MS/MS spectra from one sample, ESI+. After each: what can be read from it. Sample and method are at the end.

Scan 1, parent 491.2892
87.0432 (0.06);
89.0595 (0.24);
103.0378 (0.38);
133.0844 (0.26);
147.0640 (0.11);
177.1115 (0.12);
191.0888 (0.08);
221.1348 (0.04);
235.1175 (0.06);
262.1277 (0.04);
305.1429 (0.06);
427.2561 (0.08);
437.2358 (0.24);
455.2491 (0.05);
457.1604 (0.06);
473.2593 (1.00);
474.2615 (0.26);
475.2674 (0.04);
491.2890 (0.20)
Best ion formula, uncertain: C28H44O5P+. This spectrum alone may not be enough to confirm it. Eluted at 174 s.

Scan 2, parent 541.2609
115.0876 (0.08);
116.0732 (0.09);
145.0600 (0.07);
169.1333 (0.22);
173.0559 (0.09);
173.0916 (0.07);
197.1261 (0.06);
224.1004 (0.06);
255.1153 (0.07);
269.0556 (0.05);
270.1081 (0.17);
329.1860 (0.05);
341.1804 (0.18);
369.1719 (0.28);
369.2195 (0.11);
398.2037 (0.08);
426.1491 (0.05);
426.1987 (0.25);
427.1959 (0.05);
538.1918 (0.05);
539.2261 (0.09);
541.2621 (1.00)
C23H37N6O9+; most likely C23H36N6O9 as [M+H]+. No structure assigned. This scan alone may not settle the call. Eluted at 142 s.
Peaks:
- 541.2621 = precursor
- 426.1987 = C18H28N5O7+ (loss of C5H9NO2)
- 426.1491 = C18H24N3O9+ (loss of C5H13N3)
- 398.2037 = C17H28N5O6+ (loss of C6H9NO3)
- 369.1719 = C11H25N6O8+ (loss of C12H12O)
- 329.1860 = C19H25N2O3+
- 270.1081 = C11H16N3O5+
- 197.1261 = C8H15N5O+•
- 173.0916 = C7H13N2O3+
- 169.1333 = C9H17N2O+
- 145.0600 = C5H9N2O3+

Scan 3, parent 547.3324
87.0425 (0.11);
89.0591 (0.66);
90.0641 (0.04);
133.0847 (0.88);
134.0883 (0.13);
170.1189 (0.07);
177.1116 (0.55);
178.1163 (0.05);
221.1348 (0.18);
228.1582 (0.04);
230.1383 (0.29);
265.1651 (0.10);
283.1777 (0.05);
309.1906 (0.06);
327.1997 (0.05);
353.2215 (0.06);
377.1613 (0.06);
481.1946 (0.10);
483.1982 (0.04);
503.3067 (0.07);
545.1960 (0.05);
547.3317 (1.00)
Likely dodecaethylene glycol, OCCOCCOCCOCCOCCOCCOCCOCCOCCOCCOCCOCCO (C24H50O13, [M+H]+). This scan alone may not settle the call. Eluted at 184 s.
Peaks:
- 547.3317 = precursor
- 503.3067 = C22H47O12+ (loss of C2H4O)
- 327.1997 = C14H31O8+ (*OCCOCCOCCOCCOCCOCCOCCO)
- 309.1906 = C14H29O7+ (*CCOCCOCCOCCOCCOCCOCCO)
- 265.1651 = C12H25O6+ (*CCOCCOCCOCCOCCOCCO)
- 177.1116 = C8H17O4+ (*CCOCCOCCOCCO)
- 133.0847 = C6H13O3+ (*CCOCCOCCO)
- 89.0591 = C4H9O2+ (*CCOCCO)
Chance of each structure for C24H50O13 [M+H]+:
- 73% dodecaethylene glycol, OCCOCCOCCOCCOCCOCCOCCOCCOCCOCCOCCOCCO
- 27% none of these

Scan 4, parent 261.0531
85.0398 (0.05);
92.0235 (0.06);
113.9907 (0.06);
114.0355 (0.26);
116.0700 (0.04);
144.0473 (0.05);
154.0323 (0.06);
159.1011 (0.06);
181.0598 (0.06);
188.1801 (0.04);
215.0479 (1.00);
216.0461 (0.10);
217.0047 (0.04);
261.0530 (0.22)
C9H13N2O5S+; most likely C9H12N2O5S as [M+H]+. No structure assigned. This scan alone may not settle the call. Eluted at 148 s.
Peaks:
- 261.0530 = precursor
- 215.0479 = C8H11N2O3S+ (loss of CH2O2)
- 181.0598 = C8H9N2O3+ (loss of CH4O2S)
- 154.0323 = C7H8NOS+ (loss of C2H5NO4)
- 144.0473 = C6H10NOS+ (loss of C3H3NO4)
- 116.0700 = C5H10NO2+ (loss of C4H3NO3S)
- 85.0398 = C3H5N2O+ (loss of C6H8O4S)
Chance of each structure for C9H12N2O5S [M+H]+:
- 27% CC1(C)SC2C(C(=O)O)NC(=O)N2C1C(=O)O
- 73% none of these

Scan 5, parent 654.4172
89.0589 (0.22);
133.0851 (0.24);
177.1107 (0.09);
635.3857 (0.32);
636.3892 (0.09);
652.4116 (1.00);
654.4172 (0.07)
Likely HO-PEG14-OH, OCCOCCOCCOCCOCCOCCOCCOCCOCCOCCOCCOCCOCCOCCO (C28H58O15, [M+NH4]+). What was isolated is the M+2 isotope of that ion. Eluted at 191 s.

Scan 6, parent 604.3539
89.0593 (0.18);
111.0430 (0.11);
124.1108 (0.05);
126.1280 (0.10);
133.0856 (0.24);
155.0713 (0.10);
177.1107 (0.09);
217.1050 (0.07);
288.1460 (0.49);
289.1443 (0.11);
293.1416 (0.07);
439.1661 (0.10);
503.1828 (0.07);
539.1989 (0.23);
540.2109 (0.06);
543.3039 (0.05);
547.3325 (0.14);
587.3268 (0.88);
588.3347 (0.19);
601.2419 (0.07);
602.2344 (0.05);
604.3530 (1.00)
C26H54NO14+; most likely C26H50O14 as [M+NH4]+. No structure assigned. This scan alone may not settle the call. Eluted at 182 s.
Peaks:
- 604.3530 = precursor
- 587.3268 = C26H51O14+ (loss of NH3)
- 547.3325 = C24H51O13+ (loss of C2H3NO)
- 289.1443 = C17H21O4+
- 177.1107 = C8H17O4+
- 133.0856 = C6H13O3+
- 111.0430 = C6H7O2+
- 89.0593 = C4H9O2+

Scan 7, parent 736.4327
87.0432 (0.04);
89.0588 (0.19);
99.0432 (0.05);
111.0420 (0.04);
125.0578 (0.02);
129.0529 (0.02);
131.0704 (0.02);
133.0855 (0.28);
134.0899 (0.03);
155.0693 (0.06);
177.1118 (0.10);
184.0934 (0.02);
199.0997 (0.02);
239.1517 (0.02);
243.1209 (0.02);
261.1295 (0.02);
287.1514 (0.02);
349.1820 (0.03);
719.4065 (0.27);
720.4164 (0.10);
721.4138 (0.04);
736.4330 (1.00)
Best ion formula, uncertain: C32H66NO17+. Eluted at 193 s.
Peaks:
- 736.4330 = precursor
- 719.4065 = C32H63O17+ (loss of NH3)
- 243.1209 = C12H19O5+
- 177.1118 = C8H17O4+
- 155.0693 = C8H11O3+
- 133.0855 = C6H13O3+
- 131.0704 = C6H11O3+
- 99.0432 = C5H7O2+
- 89.0588 = C4H9O2+
- 87.0432 = C4H7O2+

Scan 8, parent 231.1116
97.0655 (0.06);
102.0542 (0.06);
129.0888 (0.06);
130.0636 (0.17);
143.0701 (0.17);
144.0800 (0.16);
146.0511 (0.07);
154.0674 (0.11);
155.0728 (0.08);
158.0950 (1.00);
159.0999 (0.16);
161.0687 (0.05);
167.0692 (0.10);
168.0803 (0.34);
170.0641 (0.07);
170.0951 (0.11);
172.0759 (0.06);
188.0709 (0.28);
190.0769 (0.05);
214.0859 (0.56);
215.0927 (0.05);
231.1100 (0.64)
Low-mass fragments fit 144.0800 C10H10N+, 102.0542 C4H8NO2+, 97.0655 C6H9O+. Eluted at 149 s.

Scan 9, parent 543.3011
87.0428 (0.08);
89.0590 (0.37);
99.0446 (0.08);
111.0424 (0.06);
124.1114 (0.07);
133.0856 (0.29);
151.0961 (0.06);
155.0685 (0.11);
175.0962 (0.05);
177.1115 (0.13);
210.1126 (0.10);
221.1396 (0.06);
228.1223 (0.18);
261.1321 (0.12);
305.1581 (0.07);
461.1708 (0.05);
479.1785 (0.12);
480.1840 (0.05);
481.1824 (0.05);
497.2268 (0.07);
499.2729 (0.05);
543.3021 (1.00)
Best ion formula, uncertain: C24H47O13+. Eluted at 176 s.
Peaks:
- 543.3021 = precursor
- 499.2729 = C22H43O12+ (loss of C2H4O)
- 305.1581 = C14H25O7+
- 261.1321 = C12H21O6+
- 177.1115 = C8H17O4+
- 175.0962 = C8H15O4+
- 151.0961 = C6H15O4+
- 133.0856 = C6H13O3+
- 99.0446 = C5H7O2+
- 89.0590 = C4H9O2+
Chance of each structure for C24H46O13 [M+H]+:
- 14% CC(=O)OCCOCCOCCOCCOCCOCCOCCOCCOCCOCCOC(C)=O
- 7% O=C(O)CCCCC(=O)OCCOCCOCCOCCOCCOCCOCCOCCOCCO
- 3% COC(=O)CCOCCOCCOCCOCCOCCOCCOCCOCCOCCOC(C)=O
- 76% none of these

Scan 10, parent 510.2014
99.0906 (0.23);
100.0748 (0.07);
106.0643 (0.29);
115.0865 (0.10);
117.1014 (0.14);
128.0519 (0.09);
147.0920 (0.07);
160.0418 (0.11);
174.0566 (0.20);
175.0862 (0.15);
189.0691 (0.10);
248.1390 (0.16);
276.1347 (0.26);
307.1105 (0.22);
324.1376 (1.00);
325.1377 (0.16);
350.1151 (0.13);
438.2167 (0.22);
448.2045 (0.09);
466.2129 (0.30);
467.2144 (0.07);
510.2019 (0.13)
Best ion formula, uncertain: C22H32N5O7S+. Eluted at 164 s.
Peaks:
- 510.2019 = precursor
- 466.2129 = C21H32N5O5S+ (loss of CO2)
- 448.2045 = C22H30N3O7+ (loss of H2N2S)
- 438.2167 = C20H32N5O4S+ (loss of C2O3)
- 350.1151 = C16H20N3O4S+ (loss of C6H12N2O3)
- 324.1376 = C15H22N3O3S+ (loss of C7H10N2O4)
- 307.1105 = C15H19N2O3S+
- 276.1347 = C14H18N3O3+
- 248.1390 = C13H18N3O2+
- 175.0862 = C10H11N2O+
- 160.0418 = C6H10NO2S+
- 147.0920 = C9H11N2+
- 128.0519 = C6H10NS+
- 117.1014 = C5H13N2O+
- 115.0865 = C5H11N2O+
- 106.0643 = C7H8N+
- 100.0748 = C5H10NO+
- 99.0906 = C5H11N2+

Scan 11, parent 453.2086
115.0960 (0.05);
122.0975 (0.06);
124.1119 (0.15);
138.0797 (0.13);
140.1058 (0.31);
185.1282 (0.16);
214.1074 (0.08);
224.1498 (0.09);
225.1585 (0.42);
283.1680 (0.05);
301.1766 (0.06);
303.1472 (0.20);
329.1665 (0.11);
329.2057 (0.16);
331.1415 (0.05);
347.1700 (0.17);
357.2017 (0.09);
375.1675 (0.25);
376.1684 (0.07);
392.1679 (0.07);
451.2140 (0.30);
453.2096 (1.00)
Best ion formula, uncertain: C24H31F2O6+. This scan alone may not settle the call. Much of the strong signal is not assigned to this ion. Eluted at 167 s.

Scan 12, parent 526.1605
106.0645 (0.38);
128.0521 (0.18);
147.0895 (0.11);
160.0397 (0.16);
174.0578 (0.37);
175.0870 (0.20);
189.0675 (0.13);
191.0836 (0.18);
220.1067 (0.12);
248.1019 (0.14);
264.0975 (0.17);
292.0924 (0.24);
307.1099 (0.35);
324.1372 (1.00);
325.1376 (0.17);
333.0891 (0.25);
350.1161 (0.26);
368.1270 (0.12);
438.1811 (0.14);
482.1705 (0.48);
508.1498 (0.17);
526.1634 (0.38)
Best ion formula, uncertain: C21H28N5O9S+. Eluted at 159 s.
Peaks:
- 526.1634 = precursor
- 508.1498 = C21H26N5O8S+ (loss of H2O)
- 482.1705 = C20H28N5O7S+ (loss of CO2)
- 438.1811 = C19H28N5O5S+ (loss of C2O4)
- 368.1270 = C16H22N3O5S+ (loss of C5H6N2O4)
- 350.1161 = C16H20N3O4S+ (loss of C5H8N2O5)
- 333.0891 = C16H17N2O4S+ (loss of C5H11N3O5)
- 324.1372 = C15H22N3O3S+
- 307.1099 = C15H19N2O3S+
- 264.0975 = C12H14N3O4+
- 248.1019 = C12H14N3O3+
- 220.1067 = C11H14N3O2+
- 191.0836 = C7H15N2O2S+
- 175.0870 = C10H11N2O+
- 174.0578 = C7H12NO2S+
- 160.0397 = C9H6NO2+
- 128.0521 = C6H10NS+
- 106.0645 = C7H8N+

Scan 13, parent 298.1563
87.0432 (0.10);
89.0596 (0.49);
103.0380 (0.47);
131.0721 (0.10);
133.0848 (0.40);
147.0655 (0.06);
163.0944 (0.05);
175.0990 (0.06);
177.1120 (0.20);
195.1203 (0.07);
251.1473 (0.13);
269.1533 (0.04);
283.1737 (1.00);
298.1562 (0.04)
Low-mass fragments fit 89.0596 C4H9O2+, 87.0432 C4H7O2+. Possible markers: 89.0596 (polyethylene glycol unit). Eluted at 145 s.

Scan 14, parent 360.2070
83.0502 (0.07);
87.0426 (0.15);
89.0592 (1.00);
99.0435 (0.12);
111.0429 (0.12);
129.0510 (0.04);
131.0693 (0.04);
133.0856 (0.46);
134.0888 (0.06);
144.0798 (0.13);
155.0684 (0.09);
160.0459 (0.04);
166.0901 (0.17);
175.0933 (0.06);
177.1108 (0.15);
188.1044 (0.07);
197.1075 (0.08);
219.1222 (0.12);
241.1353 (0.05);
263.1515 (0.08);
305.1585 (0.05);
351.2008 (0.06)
Low-mass fragments fit 144.0798 C10H10N+, 89.0592 C4H9O2+. Possible markers: 89.0592 (polyethylene glycol unit). Eluted at 194 s.

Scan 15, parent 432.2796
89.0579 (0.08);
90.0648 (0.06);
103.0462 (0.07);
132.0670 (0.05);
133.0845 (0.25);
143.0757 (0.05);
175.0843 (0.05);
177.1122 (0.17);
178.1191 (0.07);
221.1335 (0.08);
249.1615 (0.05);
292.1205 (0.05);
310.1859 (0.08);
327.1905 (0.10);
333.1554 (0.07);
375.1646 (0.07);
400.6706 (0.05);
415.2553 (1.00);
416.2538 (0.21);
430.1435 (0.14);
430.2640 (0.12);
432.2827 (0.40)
Likely Nonaethylene glycol, OCCOCCOCCOCCOCCOCCOCCOCCOCCO (C18H38O10, [M+NH4]+). This scan alone may not settle the call. Eluted at 172 s.
Peaks:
- 432.2827 = precursor
- 415.2553 = C18H39O10+ (loss of NH3)
- 177.1122 = C8H17O4+ (*CCOCCOCCOCCO)
Chance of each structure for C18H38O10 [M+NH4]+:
- 79% Nonaethylene glycol, OCCOCCOCCOCCOCCOCCOCCOCCOCCO
- 21% none of these

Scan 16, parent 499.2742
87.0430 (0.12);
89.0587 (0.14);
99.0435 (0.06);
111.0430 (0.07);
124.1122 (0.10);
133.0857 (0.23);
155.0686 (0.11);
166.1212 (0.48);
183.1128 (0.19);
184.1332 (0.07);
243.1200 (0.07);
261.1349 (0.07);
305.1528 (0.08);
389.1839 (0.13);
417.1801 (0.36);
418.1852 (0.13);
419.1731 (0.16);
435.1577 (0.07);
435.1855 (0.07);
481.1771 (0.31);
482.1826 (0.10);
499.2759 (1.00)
Best ion formula, uncertain: C22H43O12+. This scan alone may not settle the call. Much of the strong signal is not assigned to this ion. Eluted at 171 s.

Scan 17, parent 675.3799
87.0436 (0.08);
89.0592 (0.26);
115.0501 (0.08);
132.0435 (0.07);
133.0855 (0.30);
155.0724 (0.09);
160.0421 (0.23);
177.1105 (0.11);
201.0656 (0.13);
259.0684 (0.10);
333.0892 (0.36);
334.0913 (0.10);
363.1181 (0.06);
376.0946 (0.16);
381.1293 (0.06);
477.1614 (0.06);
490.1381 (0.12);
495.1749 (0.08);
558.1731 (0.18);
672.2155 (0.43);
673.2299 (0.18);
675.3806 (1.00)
Best ion formula, uncertain: C30H59O16+. This scan alone may not settle the call. Eluted at 189 s.

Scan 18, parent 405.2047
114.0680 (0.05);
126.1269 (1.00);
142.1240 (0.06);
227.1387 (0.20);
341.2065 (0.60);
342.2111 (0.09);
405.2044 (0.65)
C18H33N2O6S+; most likely C18H32N2O6S as [M+H]+. No structure assigned. Eluted at 141 s.
Peaks:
- 405.2044 = precursor
- 341.2065 = C17H29N2O5+ (loss of CH4OS)
- 227.1387 = C11H19N2O3+ (loss of C7H14O3S)
- 126.1269 = C8H16N+

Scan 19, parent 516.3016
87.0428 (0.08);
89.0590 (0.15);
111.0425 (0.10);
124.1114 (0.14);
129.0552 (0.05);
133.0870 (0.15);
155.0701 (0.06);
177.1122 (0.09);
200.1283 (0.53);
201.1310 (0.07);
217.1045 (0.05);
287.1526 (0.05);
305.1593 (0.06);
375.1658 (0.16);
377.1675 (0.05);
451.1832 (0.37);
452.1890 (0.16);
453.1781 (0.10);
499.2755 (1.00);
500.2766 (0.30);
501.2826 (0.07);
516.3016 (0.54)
Best ion formula, uncertain: C22H46NO12+. This scan alone may not settle the call. Eluted at 172 s.
Peaks:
- 516.3016 = precursor
- 499.2755 = C22H43O12+ (loss of NH3)
- 200.1283 = C10H18NO3+
- 177.1122 = C8H17O4+
- 155.0701 = C8H11O3+
- 129.0552 = C6H9O3+
- 89.0590 = C4H9O2+
- 87.0428 = C4H7O2+

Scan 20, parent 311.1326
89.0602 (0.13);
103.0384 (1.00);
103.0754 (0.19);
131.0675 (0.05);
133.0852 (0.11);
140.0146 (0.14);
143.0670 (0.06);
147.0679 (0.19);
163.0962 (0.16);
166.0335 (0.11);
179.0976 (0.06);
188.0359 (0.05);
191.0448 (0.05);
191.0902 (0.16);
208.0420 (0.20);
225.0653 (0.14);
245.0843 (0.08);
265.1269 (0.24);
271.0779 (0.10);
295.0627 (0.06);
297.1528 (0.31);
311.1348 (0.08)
Best ion formula, uncertain: C12H23O9+. Eluted at 145 s.
Peaks:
- 311.1348 = precursor
- 265.1269 = C11H21O7+ (loss of CH2O2)
- 191.0902 = C8H15O5+ (loss of C4H8O4)
- 163.0962 = C7H15O4+ (loss of C5H8O5)
- 133.0852 = C6H13O3+ (loss of C6H10O6)
- 103.0754 = C5H11O2+
- 103.0384 = C4H7O3+
- 89.0602 = C4H9O2+
Chance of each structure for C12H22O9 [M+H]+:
- 20% COC(=O)OCCOCCOCCOCCOC(=O)OC
- 80% none of these

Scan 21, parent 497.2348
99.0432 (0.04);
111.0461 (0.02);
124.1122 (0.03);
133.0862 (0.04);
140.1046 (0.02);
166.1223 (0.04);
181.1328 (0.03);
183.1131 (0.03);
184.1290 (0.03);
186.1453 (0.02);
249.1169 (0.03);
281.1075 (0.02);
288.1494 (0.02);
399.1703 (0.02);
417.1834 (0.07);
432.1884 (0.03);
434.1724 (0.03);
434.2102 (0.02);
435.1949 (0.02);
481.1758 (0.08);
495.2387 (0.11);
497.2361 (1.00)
Low-mass fragments fit 133.0862 C6H13O3+, 124.1122 C8H14N+. Possible markers: 133.0862 (polyethylene glycol unit). Eluted at 173 s.

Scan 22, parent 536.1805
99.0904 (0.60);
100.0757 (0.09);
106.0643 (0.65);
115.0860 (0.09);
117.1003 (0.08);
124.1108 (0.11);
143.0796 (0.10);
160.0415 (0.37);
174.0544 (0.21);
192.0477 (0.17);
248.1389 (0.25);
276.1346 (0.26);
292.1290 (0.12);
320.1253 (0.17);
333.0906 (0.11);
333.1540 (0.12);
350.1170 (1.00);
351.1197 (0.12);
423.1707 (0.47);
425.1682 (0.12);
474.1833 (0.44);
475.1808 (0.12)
[M+H]+ of C23H29N5O8S; a weak lead is CCN(CCNC(=O)NC(C(=O)NC1C(=O)N2C1SC(C)(C)C2C(=O)O)c1ccccc1)C(=O)C(=O)O or something close to it. Eluted at 188 s.
Peaks:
- 475.1808 = C22H27N4O8+ (loss of CH3NS)
- 474.1833 = C23H28N3O8+ (loss of H2N2S)
- 423.1707 = C19H27N4O5S+ (loss of C4H3NO3)
- 350.1170 = C16H20N3O4S+ (loss of C7H10N2O4)
- 333.0906 = C16H17N2O4S+
- 292.1290 = C14H18N3O4+
- 276.1346 = C14H18N3O3+
- 248.1389 = C13H18N3O2+
- 192.0477 = C10H10NOS+
- 174.0544 = C10H8NO2+
- 160.0415 = C6H10NO2S+
- 124.1108 = C8H14N+
- 115.0860 = C5H11N2O+
- 106.0643 = C7H8N+
- 100.0757 = C5H10NO+
Chance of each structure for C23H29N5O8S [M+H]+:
- 51% CCN(CCNC(=O)NC(C(=O)NC1C(=O)N2C1SC(C)(C)C2C(=O)O)c1ccccc1)C(=O)C(=O)O
- 19% CCN1CCN(C(=O)NC(C(=O)NC(C(=O)O)C2NC(C(=O)O)C(C)(C)S2)c2ccccc2)C(=O)C1=O
- 30% none of these

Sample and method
Organism: Homo sapiens
Instrument: maXis
Study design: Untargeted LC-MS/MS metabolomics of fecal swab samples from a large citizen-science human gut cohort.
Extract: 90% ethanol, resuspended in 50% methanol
Clinical group: unhealthy (not otherwise specified)
Material: feces
Project: AmericanGut3K dataset
Accession: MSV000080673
